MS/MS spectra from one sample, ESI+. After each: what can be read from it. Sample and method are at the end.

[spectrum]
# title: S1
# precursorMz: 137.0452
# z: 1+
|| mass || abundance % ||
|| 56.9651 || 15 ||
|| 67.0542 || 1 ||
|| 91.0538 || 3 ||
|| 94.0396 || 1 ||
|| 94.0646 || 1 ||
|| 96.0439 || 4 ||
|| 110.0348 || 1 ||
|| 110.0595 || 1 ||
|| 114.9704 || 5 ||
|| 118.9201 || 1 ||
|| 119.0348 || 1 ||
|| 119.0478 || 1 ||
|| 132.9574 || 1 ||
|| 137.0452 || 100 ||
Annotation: Likely formula C5H4N4O ([M+H]+, ion C5H5N4O+). RT 47 s.

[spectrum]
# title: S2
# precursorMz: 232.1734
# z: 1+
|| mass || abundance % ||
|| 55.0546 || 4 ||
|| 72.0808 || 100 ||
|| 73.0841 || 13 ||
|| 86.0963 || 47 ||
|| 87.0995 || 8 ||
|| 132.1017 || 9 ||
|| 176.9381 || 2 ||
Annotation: Tentatively ValylIsoleucine, CCC(C)C(NC(=O)C(N)C(C)C)C(=O)O or a related isomer (C11H22N2O3, [M+H]+). The selected precursor is its M+1 isotope peak. RT 48 s.

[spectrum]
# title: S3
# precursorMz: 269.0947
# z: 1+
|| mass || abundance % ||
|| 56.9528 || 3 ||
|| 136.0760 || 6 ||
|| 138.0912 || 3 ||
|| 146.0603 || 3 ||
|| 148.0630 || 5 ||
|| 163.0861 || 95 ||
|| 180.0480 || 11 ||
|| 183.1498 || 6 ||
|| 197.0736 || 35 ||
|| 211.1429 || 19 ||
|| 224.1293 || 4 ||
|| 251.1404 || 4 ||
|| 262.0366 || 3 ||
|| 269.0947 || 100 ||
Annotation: Best ion formula, uncertain: C12H17N2O3S+. A better scan would help confirm this. RT 52 s.
Fragment ions: m/z 136.0760 C8H10NO+ | m/z 163.0861 C9H11N2O+ | m/z 180.0480 C9H10NOS+ loss of C3H7NO2 | m/z 197.0736 C9H13N2OS+ loss of C3H4O2 | m/z 269.0947 C12H17N2O3S+ (precursor)

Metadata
Species: Mus musculus
MS platform: Q Exactive
Preparation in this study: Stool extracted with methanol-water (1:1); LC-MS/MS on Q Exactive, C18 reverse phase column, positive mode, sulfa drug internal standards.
This injection: material: stool; method: C18 reverse phase, positive mode, Q Exactive; extract: methanol-water (1:1); strain: C57BL/6N; treatment: MV; latitude and longitude as deposited: 42.06 N, 87.67 W; time: surgery; sleep: sleep deprivation
Project: ONR Primary - Stool
Tags: sleep, GNPS, ONR, Stool, Metabolomics
Repository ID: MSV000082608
